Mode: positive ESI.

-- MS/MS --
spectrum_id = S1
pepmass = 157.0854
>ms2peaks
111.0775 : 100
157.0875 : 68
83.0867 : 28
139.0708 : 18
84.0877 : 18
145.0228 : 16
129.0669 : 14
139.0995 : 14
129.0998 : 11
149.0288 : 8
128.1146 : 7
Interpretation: The ion is C8H13O3+. This scan alone may not settle the call. Eluted at 2.6 min.

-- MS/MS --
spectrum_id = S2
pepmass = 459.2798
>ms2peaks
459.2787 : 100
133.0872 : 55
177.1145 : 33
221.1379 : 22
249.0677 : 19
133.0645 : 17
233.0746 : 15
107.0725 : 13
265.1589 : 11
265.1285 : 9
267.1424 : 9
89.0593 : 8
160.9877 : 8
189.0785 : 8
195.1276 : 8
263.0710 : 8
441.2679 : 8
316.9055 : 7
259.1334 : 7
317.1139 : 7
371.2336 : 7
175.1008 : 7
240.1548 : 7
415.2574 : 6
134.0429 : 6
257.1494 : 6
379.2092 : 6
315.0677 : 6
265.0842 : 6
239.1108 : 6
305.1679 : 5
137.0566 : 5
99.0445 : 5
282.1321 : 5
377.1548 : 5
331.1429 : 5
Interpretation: Likely decaethylene glycol, OCCOCCOCCOCCOCCOCCOCCOCCOCCOCCO (C20H42O11, [M+H]+). Eluted at 2.6 min.

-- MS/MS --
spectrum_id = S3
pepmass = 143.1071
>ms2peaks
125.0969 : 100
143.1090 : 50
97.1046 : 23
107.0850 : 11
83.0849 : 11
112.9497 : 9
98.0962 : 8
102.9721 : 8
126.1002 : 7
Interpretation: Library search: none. Formula candidates: C8H15O2+ (score 0.87, explains 51%). If right, neutral C8H14O2, [M+H]+. If C8H15O2+: fragment formulas: 125.0969 C8H13O+, 107.0850 C8H11+, 83.0849 C6H11+. Neutral losses: H2O to 125.0969. Eluted at 2.7 min.

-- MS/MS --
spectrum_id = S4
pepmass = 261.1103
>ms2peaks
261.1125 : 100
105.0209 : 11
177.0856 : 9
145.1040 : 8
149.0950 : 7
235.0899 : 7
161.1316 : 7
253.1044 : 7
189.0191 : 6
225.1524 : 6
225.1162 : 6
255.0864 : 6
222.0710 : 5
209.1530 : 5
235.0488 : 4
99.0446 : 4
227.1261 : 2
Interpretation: Best ion formula, uncertain: C13H18NaO4+. This ion alone may not settle the call. Eluted at 2.7 min.

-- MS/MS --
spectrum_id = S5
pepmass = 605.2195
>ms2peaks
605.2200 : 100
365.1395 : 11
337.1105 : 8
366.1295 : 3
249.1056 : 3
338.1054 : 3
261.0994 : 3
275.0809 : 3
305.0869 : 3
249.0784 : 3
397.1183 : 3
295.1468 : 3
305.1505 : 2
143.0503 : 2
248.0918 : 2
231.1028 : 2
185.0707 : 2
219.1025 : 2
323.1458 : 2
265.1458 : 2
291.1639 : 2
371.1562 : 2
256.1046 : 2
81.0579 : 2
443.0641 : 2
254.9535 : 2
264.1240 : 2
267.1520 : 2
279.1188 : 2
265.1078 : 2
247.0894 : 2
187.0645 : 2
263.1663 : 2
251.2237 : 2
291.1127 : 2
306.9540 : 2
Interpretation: Likely Lyoniresinol 9'-glucoside, COc1cc(C2c3c(cc(OC)c(O)c3OC)CC(CO)C2COC2OC(CO)C(O)C(O)C2O)cc(OC)c1O or a close isomer (C28H38O13, [M+Na]+). This ion alone may not settle the call. Confidence 0.79. Eluted at 2.7 min.
Annotated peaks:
  143.0503 C10H7O+
  219.1025 C13H15O3+
  231.1028 C14H15O3+
  249.0784 C13H13O5+
  261.0994 C11H17O7+
  263.1663 C16H23O3+
  265.1078 C14H17O5+
  265.1458 C15H21O4+
  371.1562 C14H27O11+
  605.2200 precursor

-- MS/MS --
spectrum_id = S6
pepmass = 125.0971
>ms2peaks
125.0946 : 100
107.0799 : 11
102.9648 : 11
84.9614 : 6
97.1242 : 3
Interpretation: Best ion formula, uncertain: C8H13O+. This scan alone may not settle the call. Eluted at 2.7 min.

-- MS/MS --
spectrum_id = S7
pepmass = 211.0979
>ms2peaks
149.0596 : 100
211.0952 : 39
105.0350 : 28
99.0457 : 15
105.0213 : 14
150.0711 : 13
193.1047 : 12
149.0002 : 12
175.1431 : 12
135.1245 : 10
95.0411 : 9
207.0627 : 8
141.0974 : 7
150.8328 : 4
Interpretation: Likely 2-(2-Hydroxyethoxy)ethyl benzoate, O=C(OCCOCCO)c1ccccc1 (C11H14O4, [M+H]+). Likely class: Benzene and substituted derivatives. This scan alone may not settle the call. Confidence 0.75. Eluted at 2.7 min.
Possible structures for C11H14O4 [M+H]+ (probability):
  0.75 2-(2-Hydroxyethoxy)ethyl benzoate, O=C(OCCOCCO)c1ccccc1
  0.25 not listed
Annotated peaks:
  99.0457 C5H7O2+
  105.0350 C7H5O+ benzoyl
  149.0596 C9H9O2+
  211.0952 precursor

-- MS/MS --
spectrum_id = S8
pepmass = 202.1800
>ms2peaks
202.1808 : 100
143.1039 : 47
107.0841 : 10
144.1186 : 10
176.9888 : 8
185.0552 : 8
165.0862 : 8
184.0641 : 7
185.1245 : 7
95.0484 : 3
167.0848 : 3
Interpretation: The ion is C11H24NO2+. This scan alone may not settle the call. Eluted at 2.7 min.

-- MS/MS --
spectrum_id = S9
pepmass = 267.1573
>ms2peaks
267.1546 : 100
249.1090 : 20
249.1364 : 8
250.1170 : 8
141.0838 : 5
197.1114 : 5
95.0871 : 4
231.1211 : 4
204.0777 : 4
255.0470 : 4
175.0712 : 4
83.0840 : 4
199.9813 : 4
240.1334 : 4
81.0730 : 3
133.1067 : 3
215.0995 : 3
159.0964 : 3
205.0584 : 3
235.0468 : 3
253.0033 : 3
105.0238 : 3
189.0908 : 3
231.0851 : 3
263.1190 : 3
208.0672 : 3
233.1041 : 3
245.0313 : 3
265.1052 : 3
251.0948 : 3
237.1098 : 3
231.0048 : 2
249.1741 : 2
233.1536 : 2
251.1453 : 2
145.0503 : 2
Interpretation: Best ion formula, uncertain: C13H24NaO4+. This scan alone may not settle the call. Eluted at 2.7 min.

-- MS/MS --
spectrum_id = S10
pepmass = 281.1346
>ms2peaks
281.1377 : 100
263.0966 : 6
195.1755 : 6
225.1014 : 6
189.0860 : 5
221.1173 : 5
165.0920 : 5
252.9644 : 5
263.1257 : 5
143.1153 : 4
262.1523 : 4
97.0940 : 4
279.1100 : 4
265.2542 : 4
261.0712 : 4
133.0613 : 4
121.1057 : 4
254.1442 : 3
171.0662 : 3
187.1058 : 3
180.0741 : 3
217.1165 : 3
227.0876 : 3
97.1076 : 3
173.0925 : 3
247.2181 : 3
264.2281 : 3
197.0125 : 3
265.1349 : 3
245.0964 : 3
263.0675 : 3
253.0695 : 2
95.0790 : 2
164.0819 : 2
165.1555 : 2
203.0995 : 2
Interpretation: Best ion formula, uncertain: C15H21O5+. This scan alone may not settle the call. Eluted at 2.7 min.

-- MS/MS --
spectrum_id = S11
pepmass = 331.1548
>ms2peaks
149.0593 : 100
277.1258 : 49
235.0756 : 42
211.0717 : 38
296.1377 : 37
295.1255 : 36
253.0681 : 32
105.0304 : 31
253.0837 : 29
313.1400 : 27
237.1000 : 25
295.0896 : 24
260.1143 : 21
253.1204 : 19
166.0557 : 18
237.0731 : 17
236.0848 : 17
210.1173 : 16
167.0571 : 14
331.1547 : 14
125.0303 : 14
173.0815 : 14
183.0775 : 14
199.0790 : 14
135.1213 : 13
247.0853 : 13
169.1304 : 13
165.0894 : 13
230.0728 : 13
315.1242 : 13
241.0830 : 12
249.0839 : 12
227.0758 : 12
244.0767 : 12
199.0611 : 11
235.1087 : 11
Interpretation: Best ion formula, uncertain: C19H23O5+. This scan alone may not settle the call. Eluted at 2.8 min.

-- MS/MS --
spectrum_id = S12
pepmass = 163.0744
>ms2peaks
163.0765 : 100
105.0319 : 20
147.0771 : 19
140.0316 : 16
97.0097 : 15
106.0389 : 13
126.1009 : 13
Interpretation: Best ion formula, uncertain: C10H11O2+. Eluted at 2.8 min.

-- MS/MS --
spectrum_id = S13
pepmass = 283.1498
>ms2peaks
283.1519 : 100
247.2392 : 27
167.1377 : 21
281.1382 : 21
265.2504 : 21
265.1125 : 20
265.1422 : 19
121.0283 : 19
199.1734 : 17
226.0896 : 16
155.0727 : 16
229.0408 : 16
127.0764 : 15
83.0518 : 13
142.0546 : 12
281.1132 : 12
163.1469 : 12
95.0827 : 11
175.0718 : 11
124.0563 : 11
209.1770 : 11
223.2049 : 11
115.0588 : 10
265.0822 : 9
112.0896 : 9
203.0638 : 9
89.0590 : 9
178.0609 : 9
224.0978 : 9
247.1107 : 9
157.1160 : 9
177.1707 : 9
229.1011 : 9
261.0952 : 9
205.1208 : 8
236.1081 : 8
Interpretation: Best ion formula, uncertain: C13H24NaO5+. The call may need more than this one scan. Eluted at 2.8 min.

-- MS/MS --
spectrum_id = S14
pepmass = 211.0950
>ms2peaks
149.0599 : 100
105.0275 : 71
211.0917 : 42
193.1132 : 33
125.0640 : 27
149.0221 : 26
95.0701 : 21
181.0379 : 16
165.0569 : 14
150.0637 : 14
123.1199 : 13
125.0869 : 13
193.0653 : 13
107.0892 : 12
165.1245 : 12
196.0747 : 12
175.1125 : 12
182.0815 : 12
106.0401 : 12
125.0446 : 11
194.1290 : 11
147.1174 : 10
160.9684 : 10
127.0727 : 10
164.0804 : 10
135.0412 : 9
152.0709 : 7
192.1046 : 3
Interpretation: The ion is C11H15O4+. This scan alone may not settle the call. Eluted at 2.8 min.

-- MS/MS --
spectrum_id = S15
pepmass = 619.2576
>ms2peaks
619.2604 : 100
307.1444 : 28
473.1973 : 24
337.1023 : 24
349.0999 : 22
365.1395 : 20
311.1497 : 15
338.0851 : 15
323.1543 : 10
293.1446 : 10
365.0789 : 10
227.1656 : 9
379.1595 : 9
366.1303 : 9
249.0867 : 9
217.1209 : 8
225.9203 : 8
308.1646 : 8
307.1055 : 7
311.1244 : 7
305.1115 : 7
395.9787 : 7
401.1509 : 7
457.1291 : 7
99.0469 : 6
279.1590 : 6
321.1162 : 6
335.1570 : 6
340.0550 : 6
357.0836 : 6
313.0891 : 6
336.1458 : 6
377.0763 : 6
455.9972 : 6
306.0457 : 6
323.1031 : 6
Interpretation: Best ion formula, uncertain: C26H44NaO15+. This ion alone may not settle the call. Confidence 0.77. Eluted at 2.8 min.
Annotated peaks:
  227.1656 C13H23O3+
  307.1055 C12H19O9+
  349.0999 C10H21O13+
  365.1395 C13H26NaO10+
  457.1291 C18H26NaO12+
  473.1973 C20H34NaO11+
  619.2604 precursor

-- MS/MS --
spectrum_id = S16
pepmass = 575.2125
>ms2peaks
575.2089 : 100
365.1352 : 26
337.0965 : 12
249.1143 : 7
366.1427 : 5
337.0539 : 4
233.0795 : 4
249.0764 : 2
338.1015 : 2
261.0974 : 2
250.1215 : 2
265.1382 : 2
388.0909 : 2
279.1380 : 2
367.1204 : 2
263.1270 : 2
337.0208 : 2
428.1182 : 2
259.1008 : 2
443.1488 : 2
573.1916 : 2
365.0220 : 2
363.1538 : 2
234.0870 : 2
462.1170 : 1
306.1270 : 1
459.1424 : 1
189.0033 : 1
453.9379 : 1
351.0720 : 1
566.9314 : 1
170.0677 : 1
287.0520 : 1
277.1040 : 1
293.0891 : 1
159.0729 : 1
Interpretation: Best ion formula, uncertain: C27H36NaO12+. This scan alone may not settle the call. Confidence 0.51. Eluted at 2.8 min.
Annotated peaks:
  189.0033 C6H5O7+
  249.0764 C13H13O5+
  249.1143 C14H17O4+
  259.1008 C8H19O9+
  265.1382 C13H22NaO4+
  293.0891 C11H17O9+
  337.0208 C14H9O10+
  365.1352 C20H22NaO5+
  575.2089 precursor

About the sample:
Source given for the study: environmental samples
MS platform: maXis
Treatment: cadaver decomposition
Material: soil swab near human cadaver
Method: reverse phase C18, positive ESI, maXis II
Setting: temperate forest facility
Study: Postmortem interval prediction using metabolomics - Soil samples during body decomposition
